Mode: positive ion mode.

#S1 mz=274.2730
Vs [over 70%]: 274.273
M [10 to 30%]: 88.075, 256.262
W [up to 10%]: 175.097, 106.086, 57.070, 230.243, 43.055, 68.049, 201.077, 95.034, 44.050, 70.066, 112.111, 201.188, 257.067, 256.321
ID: Precursor loses H2O to 256.262. Tentatively Lauryldiethanolamine, CCCCCCCCCCCCN(CCO)CCO or a related isomer (C16H35NO2, [M+H]+). (p = 0.60). Eluted at 3672 s.
Candidates, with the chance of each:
Lauryldiethanolamine, CCCCCCCCCCCCN(CCO)CCO as [M+H]+ (0.39)
Palmitic acid, CCCCCCCCCCCCCCCC(=O)O as [M+NH4]+ (0.31)
none of these (0.30)

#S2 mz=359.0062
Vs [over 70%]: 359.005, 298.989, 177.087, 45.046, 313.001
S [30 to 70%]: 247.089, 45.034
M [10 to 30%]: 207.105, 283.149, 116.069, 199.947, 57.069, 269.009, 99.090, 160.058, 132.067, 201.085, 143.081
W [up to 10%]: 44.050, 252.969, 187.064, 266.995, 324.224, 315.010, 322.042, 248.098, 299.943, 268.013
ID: Precursor loses CH2O2 to 313.001. Low-mass fragments fit 57.069 C4H9+, 45.034 C2H5O+, 44.050 C2H6N+. No confident formula. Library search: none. Eluted at 3703 s.

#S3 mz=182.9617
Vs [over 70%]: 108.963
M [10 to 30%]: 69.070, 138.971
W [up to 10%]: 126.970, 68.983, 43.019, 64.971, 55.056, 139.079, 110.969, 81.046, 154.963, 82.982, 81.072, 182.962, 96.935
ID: Reads as inorganic or metal-containing ion. (p = 0.80). Eluted at 3710 s.

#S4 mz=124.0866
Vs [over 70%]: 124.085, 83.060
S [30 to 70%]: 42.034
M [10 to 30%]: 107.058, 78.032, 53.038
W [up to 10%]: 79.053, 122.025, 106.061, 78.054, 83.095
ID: Low-mass fragments fit 83.060 C4H7N2+, 53.038 C4H5+, 42.034 C2H4N+. Ranked ion formulas (unconfirmed): C6H10N3+, score 0.92. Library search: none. Eluted at 3726 s.

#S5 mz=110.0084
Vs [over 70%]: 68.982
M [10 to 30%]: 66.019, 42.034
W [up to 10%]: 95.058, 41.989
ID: Precursor loses CO2 to 66.019. No confident formula. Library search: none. Eluted at 3764 s.

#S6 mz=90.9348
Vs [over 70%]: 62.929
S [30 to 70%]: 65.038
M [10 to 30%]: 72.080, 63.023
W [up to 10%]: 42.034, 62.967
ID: No confident formula. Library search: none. Eluted at 3805 s.

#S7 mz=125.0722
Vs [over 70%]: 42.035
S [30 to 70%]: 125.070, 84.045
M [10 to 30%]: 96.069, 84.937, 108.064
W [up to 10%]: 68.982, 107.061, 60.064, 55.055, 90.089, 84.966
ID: Best ion formula, uncertain: C6H9N2O+. (p = 0.88). Eluted at 3814 s.

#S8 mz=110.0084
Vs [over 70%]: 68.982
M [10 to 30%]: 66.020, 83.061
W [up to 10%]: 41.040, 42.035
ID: Precursor loses CO2 to 66.020. No confident formula. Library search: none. Eluted at 3830 s.

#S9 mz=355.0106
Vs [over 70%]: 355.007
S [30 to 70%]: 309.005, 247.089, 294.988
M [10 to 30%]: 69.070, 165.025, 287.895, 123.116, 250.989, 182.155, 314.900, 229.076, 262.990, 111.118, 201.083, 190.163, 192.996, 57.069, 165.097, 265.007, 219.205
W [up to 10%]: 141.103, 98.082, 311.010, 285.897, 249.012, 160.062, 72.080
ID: Precursor loses CH2O2 to 309.005, C2H4O2 to 294.988. Low-mass fragments fit 141.103 C7H13N2O+, 123.116 C9H15+, 72.080 C4H10N+, 69.070 C5H9+, 57.069 C4H9+. Ranked ion formulas (unconfirmed): C14H16BrN2O2S+, score 0.30. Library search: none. Eluted at 3836 s.

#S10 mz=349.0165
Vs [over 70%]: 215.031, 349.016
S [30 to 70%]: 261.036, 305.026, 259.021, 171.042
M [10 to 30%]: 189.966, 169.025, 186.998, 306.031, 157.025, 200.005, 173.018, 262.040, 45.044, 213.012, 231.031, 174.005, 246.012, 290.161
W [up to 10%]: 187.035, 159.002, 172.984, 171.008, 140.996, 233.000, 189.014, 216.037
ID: Precursor loses CO2 to 305.026. No confident formula. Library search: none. Eluted at 3847 s.

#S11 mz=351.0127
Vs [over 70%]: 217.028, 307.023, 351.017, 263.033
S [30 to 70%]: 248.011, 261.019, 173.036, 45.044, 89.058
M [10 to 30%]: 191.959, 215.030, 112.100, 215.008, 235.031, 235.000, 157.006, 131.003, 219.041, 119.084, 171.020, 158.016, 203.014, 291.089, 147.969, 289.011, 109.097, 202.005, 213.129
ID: Precursor loses CO2 to 307.023. No confident formula. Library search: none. Eluted at 3853 s.

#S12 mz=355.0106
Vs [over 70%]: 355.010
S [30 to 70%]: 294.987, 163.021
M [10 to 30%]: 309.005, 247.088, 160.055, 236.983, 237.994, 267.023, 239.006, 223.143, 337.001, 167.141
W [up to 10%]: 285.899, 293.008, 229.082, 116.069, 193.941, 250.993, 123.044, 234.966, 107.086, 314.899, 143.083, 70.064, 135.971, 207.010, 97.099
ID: Precursor loses H2O to 337.001, CH2O2 to 309.005. Low-mass fragments fit 107.086 C8H11+, 70.064 C4H8N+. No confident formula. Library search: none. Eluted at 3882 s.

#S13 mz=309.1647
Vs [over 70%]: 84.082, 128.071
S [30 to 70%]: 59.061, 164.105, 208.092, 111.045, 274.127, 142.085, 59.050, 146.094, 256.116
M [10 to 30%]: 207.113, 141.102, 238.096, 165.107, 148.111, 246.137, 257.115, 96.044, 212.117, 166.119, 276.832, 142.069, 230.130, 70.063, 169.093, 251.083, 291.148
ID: Precursor loses H2O + NH3 to 274.127. Likely formula C12H24N2O7 ([M+H]+, ion C12H25N2O7+). A better scan would help confirm this. (p = 0.79). Eluted at 3915 s.
Candidates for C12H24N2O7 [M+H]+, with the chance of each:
fructosyl-lysine, NC(CCCCNCC(=O)C(O)C(O)C(O)CO)C(=O)O (0.33)
e-Fructoselysine, NC(CCCCNCC1(O)OC(CO)C(O)C1O)C(=O)O (0.04)
NC(CCCCNCC1(O)OCC(O)C(O)C1O)C(=O)O (0.03)
none of these (0.60)

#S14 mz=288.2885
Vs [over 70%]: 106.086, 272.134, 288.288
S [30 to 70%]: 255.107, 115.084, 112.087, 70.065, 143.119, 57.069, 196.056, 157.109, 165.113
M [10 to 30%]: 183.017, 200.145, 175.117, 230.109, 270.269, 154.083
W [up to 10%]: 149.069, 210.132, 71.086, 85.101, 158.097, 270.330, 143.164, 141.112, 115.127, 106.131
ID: Best ion formula, uncertain: C17H38NO2+. Some main peaks are unassigned, so the spectrum may be mixed. Eluted at 3921 s.

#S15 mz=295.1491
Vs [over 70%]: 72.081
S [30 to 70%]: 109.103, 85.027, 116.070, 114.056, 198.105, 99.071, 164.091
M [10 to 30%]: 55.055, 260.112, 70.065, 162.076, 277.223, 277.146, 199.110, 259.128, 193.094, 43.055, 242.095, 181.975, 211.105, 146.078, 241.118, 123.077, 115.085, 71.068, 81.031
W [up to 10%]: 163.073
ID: Precursor loses H2O + NH3 to 260.112, 2 H2O to 259.128, 3 H2O to 241.118, C6H12O6 to 115.085. Low-mass fragments fit 116.070 C5H10NO2+, 72.081 C4H10N+, 70.065 C4H8N+, 55.055 C4H7+, 43.055 C3H7+. No confident formula. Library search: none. Eluted at 3940 s.

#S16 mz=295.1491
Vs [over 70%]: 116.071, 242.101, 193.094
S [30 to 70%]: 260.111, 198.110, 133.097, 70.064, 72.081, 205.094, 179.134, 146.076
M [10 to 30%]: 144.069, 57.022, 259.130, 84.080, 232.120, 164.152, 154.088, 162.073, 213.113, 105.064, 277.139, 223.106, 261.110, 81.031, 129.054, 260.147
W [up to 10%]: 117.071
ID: Precursor loses H2O to 277.139, H2O + NH3 to 260.111, 2 H2O to 259.130, C6H10O5 to 133.097. Low-mass fragments fit 116.071 C5H10NO2+, 84.080 C5H10N+, 72.081 C4H10N+, 70.064 C4H8N+. Ranked ion formulas (unconfirmed): C11H23N2O7+, score 0.51. If right, neutral C11H22N2O7, [M+H]+. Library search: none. Eluted at 3972 s.

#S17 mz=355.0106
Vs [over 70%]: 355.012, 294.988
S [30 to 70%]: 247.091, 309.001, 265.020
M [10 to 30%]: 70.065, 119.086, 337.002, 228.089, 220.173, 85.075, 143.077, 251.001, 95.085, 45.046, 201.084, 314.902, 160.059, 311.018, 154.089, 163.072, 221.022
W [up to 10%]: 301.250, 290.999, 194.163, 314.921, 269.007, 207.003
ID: Precursor loses H2O to 337.002, C2H4O2 to 294.988. Low-mass fragments fit 119.086 C9H11+, 95.085 C7H11+, 85.075 C4H9N2+, 70.065 C4H8N+. No confident formula. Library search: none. Eluted at 3988 s.

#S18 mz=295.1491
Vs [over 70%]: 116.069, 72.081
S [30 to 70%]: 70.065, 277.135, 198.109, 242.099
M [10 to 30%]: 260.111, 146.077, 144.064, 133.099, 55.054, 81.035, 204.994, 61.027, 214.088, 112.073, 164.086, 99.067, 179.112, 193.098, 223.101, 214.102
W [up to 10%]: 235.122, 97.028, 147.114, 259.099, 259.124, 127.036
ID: Precursor loses H2O + NH3 to 260.111. Best ion formula, uncertain: C11H23N2O7+. This spectrum alone may not be enough to confirm it. (p = 0.61). Eluted at 4005 s.

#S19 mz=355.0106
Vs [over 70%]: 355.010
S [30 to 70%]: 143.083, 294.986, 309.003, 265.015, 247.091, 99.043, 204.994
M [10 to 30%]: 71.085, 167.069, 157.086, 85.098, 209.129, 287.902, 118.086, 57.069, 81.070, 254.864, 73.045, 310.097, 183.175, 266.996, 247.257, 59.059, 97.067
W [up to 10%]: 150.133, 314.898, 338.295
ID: Low-mass fragments fit 118.086 C5H12NO2+, 81.070 C6H9+, 71.085 C5H11+, 57.069 C4H9+. No confident formula. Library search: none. Eluted at 4029 s.

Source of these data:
Source: Homo sapiens
Instrument: 6545 Q-TOF LC/MS
Dataset: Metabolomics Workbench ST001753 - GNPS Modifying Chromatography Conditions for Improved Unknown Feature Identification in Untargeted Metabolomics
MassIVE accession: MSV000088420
